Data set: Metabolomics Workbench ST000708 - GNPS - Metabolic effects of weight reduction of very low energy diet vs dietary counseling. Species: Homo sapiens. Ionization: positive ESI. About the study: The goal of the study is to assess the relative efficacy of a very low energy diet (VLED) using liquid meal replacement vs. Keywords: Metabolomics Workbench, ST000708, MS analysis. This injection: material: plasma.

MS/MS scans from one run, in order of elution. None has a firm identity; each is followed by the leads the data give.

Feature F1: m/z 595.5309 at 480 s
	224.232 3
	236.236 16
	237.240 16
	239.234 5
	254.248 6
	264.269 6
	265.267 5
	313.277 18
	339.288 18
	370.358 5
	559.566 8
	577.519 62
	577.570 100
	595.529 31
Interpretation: Tentative composition C37H71O5+. Some main peaks are unassigned, so the spectrum may be mixed.

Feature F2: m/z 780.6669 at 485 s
	184.073 1
	252.266 1
	264.269 13 C18H34N+
	282.277 1
	588.593 1
	597.490 3
	600.603 5
	602.623 2 C41H80NO+
	618.619 3 C41H80NO2+
	721.478 5
	778.177 1
	780.670 100 C47H90NO7+ precursor
Interpretation: A weak lead: HexCer 41:1;O2, C47H91NO8, [M+H-H2O]+. This scan alone may not settle the call.

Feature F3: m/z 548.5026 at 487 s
	107.049 20 C7H7O+
	149.059 42 C9H9O2+
	163.111 5 C11H15O+
	167.069 21
	205.120 4
	219.173 4
	419.351 90 C27H47O3+
	475.413 100 C31H55O3+ (C4H11N lost)
	531.474 13
	548.503 71 C35H66NO3+ precursor
Interpretation: Likely Irganox 1076, CCCCCCCCCCCCCCCCCCOC(=O)CCc1cc(C(C)(C)C)c(O)c(C(C)(C)C)c1 or a close isomer (C35H62O3, [M+NH4]+). Likely class: Fatty Acyls.
Candidates for C35H62O3 [M+NH4]+, with the chance of each: Irganox 1076, CCCCCCCCCCCCCCCCCCOC(=O)CCc1cc(C(C)(C)C)c(O)c(C(C)(C)C)c1 0.39; octadecyl 3-(2,3-ditert-butyl-4-hydroxyphenyl)propanoate, CCCCCCCCCCCCCCCCCCOC(=O)CCc1ccc(O)c(C(C)(C)C)c1C(C)(C)C 0.03; other 0.58

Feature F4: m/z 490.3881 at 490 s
	83.085 6 C6H11+
	100.111 65 C6H14N+
	161.093 12
	170.093 2
	328.036 2
	391.300 4 C28H39O+ (C2H13NO3 lost)
	407.243 6
	473.349 3
	490.389 100 C30H52NO4+ precursor
Interpretation: Likely formula C30H51NO4 ([M+H]+, ion C30H52NO4+).

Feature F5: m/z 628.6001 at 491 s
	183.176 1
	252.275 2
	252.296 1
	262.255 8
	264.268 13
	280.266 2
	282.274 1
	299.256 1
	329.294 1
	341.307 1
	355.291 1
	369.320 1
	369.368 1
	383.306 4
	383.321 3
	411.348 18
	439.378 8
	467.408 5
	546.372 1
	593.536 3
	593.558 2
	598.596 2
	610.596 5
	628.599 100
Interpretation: The ion is C42H78NO2+. This scan alone may not settle the call.

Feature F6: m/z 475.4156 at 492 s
	107.049 59 C7H7O+
	121.064 4 C8H9O+
	149.058 100
	163.110 17
	167.069 28 C9H11O3+
	205.122 7 C13H17O2+
	419.351 100 C27H47O3+ (C4H8 lost)
	475.414 59 C31H55O3+ precursor
Interpretation: Tentatively octadecyl 3-(3-tert-butyl-4-hydroxyphenyl)propanoate, CCCCCCCCCCCCCCCCCCOC(=O)CCc1ccc(O)c(C(C)(C)C)c1 or a related isomer (C31H54O3, [M+H]+). Likely class: Fatty Acyls.
Candidates for C31H54O3 [M+H]+, with the chance of each: octadecyl 3-(3-tert-butyl-4-hydroxyphenyl)propanoate, CCCCCCCCCCCCCCCCCCOC(=O)CCc1ccc(O)c(C(C)(C)C)c1 0.58; tetradecyl 3-(3,5-ditert-butyl-4-hydroxyphenyl)propanoate, CCCCCCCCCCCCCCOC(=O)CCc1cc(C(C)(C)C)c(O)c(C(C)(C)C)c1 0.06; octadecan-2-yl 3-(3-tert-butyl-4-hydroxyphenyl)propanoate, CCCCCCCCCCCCCCCCC(C)OC(=O)CCc1ccc(O)c(C(C)(C)C)c1 0.04; octadecyl 3-(2-tert-butyl-4-hydroxyphenyl)propanoate, CCCCCCCCCCCCCCCCCCOC(=O)CCc1ccc(O)cc1C(C)(C)C 0.04; other 0.28

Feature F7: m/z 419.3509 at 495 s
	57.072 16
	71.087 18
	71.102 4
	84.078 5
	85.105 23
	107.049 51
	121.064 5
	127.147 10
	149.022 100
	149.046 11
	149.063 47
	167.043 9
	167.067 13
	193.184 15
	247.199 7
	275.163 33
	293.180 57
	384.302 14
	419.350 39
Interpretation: Tentative composition C27H47O3+. This scan alone may not settle the call.

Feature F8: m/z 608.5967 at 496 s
	224.236 5 C15H30N+
	236.236 31 C16H30N+
	250.253 13 C17H32N+
	264.265 3
	268.265 3
	572.575 9 C39H74NO+ (2 H2O lost)
	590.587 100 C39H76NO2+ (H2O lost)
	608.596 26 C39H78NO3+ precursor
Interpretation: A weak lead: Cer 39:1;O2, C39H77NO3, [M+H]+.

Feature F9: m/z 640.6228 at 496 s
	272.267 2
	313.270 3
	339.285 6
	340.286 4 C20H38NO3+
	341.305 12 C21H41O3+
	604.594 6
	605.526 6
	605.554 19
	622.612 61 C40H80NO3+ (H2O lost)
	622.666 3
	623.566 3
	640.622 100 C40H82NO4+ precursor
Interpretation: A weak lead: Cer 40:0;O3, C40H81NO4, [M+H]+. This scan alone may not settle the call.

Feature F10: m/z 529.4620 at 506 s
	57.072 1
	147.043 8 C9H7O2+
	165.055 19 C9H9O3+
	203.100 1
	203.112 5
	219.171 1
	221.117 19 C13H17O3+
	235.167 2
	259.169 27 C17H23O2+
	259.196 2
	277.179 3 C17H25O3+
	277.191 1
	473.396 16 C31H53O3+ (C4H8 lost)
	473.427 2
	529.461 100 C35H61O3+ precursor
Interpretation: Tentatively CCCCCCCCCCCCCCCCCCOC(=O)C=Cc1cc(C(C)(C)C)c(O)c(C(C)(C)C)c1 or a related isomer (C35H60O3, [M+H]+).
Candidates for C35H60O3 [M+H]+, with the chance of each: CCCCCCCCCCCCCCCCCCOC(=O)C=Cc1cc(C(C)(C)C)c(O)c(C(C)(C)C)c1 0.65; other 0.35

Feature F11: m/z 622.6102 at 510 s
	224.237 3
	236.237 29 C16H30N+
	254.247 4 C16H32NO+
	264.268 17 C18H34N+
	586.593 11 C40H76NO+ (2 H2O lost)
	604.603 100 C40H78NO2+ (H2O lost)
	622.612 24 C40H80NO3+ precursor
Interpretation: A weak lead: Cer 40:1;O2, C40H79NO3, [M+H]+.

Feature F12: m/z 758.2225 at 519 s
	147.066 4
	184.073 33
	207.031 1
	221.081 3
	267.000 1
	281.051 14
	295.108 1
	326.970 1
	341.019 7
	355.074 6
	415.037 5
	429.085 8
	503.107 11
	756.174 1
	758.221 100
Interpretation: Likely siloxane background ion.

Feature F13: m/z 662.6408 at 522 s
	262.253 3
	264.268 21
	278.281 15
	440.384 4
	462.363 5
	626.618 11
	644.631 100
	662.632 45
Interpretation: Mass differences fit H2O to 644.631, 2 H2O to 626.618. Formula candidates: C43H84NO3+ (50% of fragment height). Top candidate: [M+H]+ of C43H83NO3. Assuming C43H84NO3+: main product ions: 644.631 C43H82NO2+, 264.268 C18H34N+.

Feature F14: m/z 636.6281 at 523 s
	250.253 14 C17H32N+
	264.268 29 C18H34N+
	282.279 4
	600.606 10 C41H78NO+ (2 H2O lost)
	618.618 100 C41H80NO2+ (H2O lost)
	636.627 26 C41H82NO3+ precursor
Interpretation: A weak lead: Cer 41:1;O2, C41H81NO3, [M+H]+.

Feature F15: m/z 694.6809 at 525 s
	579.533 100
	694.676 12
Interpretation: Likely inorganic or metal-containing ion.

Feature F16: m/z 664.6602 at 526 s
	280.300 3
	298.308 6
	608.391 3
	629.536 11
	646.648 76 C43H84NO2+ (H2O lost)
	647.543 3
	664.658 100 C43H86NO3+ precursor
Interpretation: Likely the lipid Cer 43:1;O2 (C43H85NO3, [M+H]+). This scan alone may not settle the call.
